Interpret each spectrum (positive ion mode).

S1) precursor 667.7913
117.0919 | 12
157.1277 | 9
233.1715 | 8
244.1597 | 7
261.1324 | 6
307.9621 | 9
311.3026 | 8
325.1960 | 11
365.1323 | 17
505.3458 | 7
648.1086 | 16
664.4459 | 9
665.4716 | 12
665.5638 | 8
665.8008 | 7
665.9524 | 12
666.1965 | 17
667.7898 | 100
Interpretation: Reads as inorganic or metal-containing ion. A better scan would help confirm this. Estimated probability 0.77. Retention 593 s.

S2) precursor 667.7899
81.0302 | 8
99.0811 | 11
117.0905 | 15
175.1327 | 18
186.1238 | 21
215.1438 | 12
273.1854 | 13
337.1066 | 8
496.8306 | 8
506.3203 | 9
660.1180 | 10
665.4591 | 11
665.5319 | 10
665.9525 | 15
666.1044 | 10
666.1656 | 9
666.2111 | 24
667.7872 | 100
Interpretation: Reads as inorganic or metal-containing ion. A better scan would help confirm this. Estimated probability 0.72. Retention 593 s.

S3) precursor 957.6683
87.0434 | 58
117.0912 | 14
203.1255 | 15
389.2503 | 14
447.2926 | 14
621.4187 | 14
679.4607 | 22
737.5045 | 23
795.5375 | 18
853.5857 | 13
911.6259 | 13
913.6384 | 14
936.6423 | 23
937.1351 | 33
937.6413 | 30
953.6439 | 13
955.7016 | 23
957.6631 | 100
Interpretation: Precursor loses C2H6O to 911.6259. Low-mass fragments fit 117.0912 C6H13O2+, 87.0434 C4H7O2+. No formula scored well. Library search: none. Retention 593 s.

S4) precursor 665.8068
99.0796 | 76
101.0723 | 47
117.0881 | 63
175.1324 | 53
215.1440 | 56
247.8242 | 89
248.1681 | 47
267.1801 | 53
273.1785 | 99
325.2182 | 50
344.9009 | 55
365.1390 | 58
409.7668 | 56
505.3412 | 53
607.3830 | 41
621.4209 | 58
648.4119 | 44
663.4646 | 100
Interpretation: Reads as inorganic or metal-containing ion. A better scan would help confirm this. Estimated probability 0.76. Retention 594 s.

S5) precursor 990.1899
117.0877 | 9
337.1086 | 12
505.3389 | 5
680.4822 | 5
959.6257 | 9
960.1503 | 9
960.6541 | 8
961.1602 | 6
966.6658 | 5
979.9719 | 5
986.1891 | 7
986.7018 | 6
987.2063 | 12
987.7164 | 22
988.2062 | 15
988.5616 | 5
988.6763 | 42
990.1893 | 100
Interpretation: No formula scored well. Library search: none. Retention 595 s.

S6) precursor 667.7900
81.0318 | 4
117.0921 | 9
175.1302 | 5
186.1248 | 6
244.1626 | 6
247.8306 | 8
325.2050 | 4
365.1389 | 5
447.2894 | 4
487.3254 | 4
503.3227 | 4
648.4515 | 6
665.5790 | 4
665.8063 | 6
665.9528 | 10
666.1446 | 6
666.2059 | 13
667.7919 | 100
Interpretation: Reads as inorganic or metal-containing ion. A better scan would help confirm this. Estimated probability 0.78. Retention 595 s.

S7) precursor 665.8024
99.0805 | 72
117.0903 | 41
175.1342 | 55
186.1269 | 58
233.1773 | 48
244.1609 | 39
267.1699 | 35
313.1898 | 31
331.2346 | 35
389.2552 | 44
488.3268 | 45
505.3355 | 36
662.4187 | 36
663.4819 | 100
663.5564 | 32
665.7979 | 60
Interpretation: Reads as inorganic or metal-containing ion. A better scan would help confirm this. Estimated probability 0.77. Retention 595 s.

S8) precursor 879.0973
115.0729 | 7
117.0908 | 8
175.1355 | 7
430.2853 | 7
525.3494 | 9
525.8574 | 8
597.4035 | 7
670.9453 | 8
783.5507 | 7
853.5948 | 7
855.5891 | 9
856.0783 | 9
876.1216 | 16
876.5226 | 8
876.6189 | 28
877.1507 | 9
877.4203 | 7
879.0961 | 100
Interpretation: Low-mass fragments fit 117.0908 C6H13O2+. No formula scored well. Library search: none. Retention 598 s.

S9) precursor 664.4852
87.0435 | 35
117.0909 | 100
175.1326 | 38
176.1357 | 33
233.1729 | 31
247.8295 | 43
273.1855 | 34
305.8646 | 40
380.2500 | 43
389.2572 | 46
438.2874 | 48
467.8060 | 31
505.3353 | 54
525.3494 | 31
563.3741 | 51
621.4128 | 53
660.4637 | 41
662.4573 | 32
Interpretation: Low-mass fragments fit 117.0909 C6H13O2+, 87.0435 C4H7O2+. No formula scored well. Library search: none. Retention 599 s.

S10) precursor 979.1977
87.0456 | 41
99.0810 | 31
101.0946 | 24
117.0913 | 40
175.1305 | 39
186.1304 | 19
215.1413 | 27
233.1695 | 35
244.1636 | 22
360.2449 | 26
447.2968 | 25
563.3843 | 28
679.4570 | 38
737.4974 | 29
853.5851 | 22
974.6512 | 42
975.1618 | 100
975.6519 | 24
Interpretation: Low-mass fragments fit 117.0913 C6H13O2+. No formula scored well. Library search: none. Retention 601 s.

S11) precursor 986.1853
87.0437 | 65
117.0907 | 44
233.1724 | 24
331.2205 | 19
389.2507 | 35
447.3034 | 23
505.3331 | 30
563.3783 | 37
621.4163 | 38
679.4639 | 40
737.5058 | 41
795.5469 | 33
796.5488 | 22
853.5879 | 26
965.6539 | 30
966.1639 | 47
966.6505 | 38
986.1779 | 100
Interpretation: Low-mass fragments fit 117.0907 C6H13O2+, 87.0437 C4H7O2+. No formula scored well. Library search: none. Retention 602 s.

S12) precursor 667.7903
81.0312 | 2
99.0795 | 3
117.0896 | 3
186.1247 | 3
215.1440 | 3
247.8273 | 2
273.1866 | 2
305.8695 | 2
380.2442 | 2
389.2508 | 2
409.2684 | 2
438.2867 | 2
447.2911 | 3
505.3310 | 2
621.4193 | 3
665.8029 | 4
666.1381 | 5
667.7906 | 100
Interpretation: Reads as inorganic or metal-containing ion. A better scan would help confirm this. Estimated probability 0.78. Retention 604 s.

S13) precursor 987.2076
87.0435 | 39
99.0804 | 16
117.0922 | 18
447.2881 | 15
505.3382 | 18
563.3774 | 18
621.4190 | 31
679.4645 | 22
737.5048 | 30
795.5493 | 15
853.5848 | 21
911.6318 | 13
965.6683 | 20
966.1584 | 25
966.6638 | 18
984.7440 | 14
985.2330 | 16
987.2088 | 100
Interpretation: Low-mass fragments fit 99.0804 C6H11O+, 87.0435 C4H7O2+. No formula scored well. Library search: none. Retention 604 s.

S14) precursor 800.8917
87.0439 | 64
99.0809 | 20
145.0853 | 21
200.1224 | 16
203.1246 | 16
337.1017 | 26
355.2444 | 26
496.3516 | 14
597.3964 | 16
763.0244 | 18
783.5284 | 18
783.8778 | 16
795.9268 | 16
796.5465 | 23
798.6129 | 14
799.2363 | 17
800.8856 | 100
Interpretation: Low-mass fragments fit 99.0809 C6H11O+, 87.0439 C4H7O2+. No formula scored well. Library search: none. Retention 606 s.

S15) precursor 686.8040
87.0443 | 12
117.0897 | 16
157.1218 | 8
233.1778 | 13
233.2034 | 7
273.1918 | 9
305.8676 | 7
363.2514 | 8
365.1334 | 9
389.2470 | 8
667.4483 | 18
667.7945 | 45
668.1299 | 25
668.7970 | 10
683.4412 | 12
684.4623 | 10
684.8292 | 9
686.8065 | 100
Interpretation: Low-mass fragments fit 157.1218 C9H17O2+, 87.0443 C4H7O2+. No formula scored well. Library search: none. Retention 607 s.

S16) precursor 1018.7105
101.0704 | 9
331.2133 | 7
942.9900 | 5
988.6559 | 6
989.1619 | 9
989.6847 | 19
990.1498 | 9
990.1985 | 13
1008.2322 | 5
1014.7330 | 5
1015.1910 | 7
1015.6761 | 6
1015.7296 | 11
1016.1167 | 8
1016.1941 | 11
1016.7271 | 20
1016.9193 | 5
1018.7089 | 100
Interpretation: Low-mass fragments fit 101.0704 C4H9N2O+. No formula scored well. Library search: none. Retention 610 s.

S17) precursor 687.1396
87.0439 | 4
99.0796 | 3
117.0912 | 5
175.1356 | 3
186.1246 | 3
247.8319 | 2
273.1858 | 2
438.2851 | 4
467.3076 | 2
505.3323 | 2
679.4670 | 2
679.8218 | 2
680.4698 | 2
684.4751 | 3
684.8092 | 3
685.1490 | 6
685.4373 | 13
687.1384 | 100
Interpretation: Low-mass fragments fit 117.0912 C6H13O2+, 87.0439 C4H7O2+. No formula scored well. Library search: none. Retention 614 s.

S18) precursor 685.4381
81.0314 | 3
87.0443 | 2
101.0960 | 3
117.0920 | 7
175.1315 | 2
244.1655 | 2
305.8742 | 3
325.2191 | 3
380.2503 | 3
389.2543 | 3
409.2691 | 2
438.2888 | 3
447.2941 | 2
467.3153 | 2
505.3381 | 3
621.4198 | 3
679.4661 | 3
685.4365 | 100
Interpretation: Ion formula probably C42H63NaO4P+. This ion alone may not settle the call. Retention 615 s.

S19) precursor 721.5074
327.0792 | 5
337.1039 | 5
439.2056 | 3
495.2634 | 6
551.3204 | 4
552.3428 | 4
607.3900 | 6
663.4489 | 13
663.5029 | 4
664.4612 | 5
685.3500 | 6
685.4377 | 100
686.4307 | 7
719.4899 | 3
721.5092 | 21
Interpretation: Ion formula probably C44H70N2O4P+. This ion alone may not settle the call. Much of the strong signal is not assigned to this ion. Retention 616 s.

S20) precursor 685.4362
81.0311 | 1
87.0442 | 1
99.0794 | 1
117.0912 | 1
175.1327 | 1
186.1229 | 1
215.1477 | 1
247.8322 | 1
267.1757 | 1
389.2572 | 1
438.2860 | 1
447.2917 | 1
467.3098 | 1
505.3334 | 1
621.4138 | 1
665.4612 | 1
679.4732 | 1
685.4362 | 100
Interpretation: Ion formula probably C42H63NaO4P+. This ion alone may not settle the call. Retention 616 s.

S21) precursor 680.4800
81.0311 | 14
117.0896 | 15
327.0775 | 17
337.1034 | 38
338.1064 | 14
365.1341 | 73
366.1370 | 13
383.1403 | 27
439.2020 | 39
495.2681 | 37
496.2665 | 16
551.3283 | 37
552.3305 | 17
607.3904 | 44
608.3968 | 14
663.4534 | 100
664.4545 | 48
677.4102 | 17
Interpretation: [M+NH4]+ of C42H63O4P, probably Tris(2,4-di-tert-butylphenyl)phosphate, CC(C)(C)c1ccc(OP(=O)(Oc2ccc(C(C)(C)C)cc2C(C)(C)C)Oc2ccc(C(C)(C)C)cc2C(C)(C)C)c(C(C)(C)C)c1. Retention 617 s.

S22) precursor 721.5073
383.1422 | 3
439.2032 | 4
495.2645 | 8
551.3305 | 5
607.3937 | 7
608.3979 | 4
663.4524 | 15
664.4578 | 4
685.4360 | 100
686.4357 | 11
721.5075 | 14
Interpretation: Ion formula probably C44H70N2O4P+. This ion alone may not settle the call. Much of the strong signal is not assigned to this ion. Retention 617 s.

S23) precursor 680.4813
117.0911 | 15
267.1789 | 12
327.0780 | 14
337.1039 | 21
365.1352 | 41
383.1397 | 30 <C22H24O4P+>
439.2028 | 42 <C26H32O4P+>
447.2916 | 13
495.2654 | 41 <C30H40O4P+ (C12H27N lost)>
496.2701 | 15
505.3311 | 12
551.3282 | 51 <C34H48O4P+ (C8H19N lost)>
552.3265 | 13
607.3904 | 35 <C38H56O4P+ (C4H11N lost)>
663.4539 | 100 <C42H64O4P+ (NH3 lost)>
664.4531 | 43
665.4626 | 13
677.4132 | 14
Interpretation: [M+NH4]+ of C42H63O4P, probably Tris(2,4-di-tert-butylphenyl)phosphate, CC(C)(C)c1ccc(OP(=O)(Oc2ccc(C(C)(C)C)cc2C(C)(C)C)Oc2ccc(C(C)(C)C)cc2C(C)(C)C)c(C(C)(C)C)c1. Estimated probability 0.77. Retention 618 s.
Ranked candidates for C42H63O4P [M+NH4]+: Tris(2,4-di-tert-butylphenyl)phosphate, CC(C)(C)c1ccc(OP(=O)(Oc2ccc(C(C)(C)C)cc2C(C)(C)C)Oc2ccc(C(C)(C)C)cc2C(C)(C)C)c(C(C)(C)C)c1 (0.77); something else (0.23)

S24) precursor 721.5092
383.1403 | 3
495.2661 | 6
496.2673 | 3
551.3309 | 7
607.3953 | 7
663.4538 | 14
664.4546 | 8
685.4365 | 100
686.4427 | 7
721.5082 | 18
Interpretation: Ion formula probably C44H70N2O4P+. This ion alone may not settle the call. Much of the strong signal is not assigned to this ion. Retention 618 s.

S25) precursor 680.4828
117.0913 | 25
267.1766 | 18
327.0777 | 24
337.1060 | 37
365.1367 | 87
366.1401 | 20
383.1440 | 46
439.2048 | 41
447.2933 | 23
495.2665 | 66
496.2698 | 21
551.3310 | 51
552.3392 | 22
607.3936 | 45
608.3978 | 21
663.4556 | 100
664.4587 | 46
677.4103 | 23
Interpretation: Ion formula probably C42H67NO4P+. A better scan would help confirm this. Retention 618 s.

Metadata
Organism or sample type: Homo sapiens
Mass spectrometer: maXis
Study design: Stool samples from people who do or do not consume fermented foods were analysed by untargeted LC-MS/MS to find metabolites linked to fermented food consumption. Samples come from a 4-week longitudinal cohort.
Sample: material: feces
Project: Danone fermentation study
MassIVE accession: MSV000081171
